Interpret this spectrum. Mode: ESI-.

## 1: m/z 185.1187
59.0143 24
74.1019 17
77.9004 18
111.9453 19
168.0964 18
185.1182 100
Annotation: Ion C10H17O3-, likely [M-H]- of C10H18O3; structure open. The spectrum may be mixed. Retention 3.3 min. CE 40.

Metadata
Instrument: Thermo Q Exactive HF hybrid Orbitrap
Preparation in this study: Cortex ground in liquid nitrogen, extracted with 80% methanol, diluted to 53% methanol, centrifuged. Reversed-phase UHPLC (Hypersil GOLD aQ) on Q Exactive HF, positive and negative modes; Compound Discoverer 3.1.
Run type: pooled QC
Sample metadata: material: Brain cortex; chromatography: Reversed phase; Thermo Hypersil GOLD aQ (100 x 2.1mm,1.9um)
Dataset: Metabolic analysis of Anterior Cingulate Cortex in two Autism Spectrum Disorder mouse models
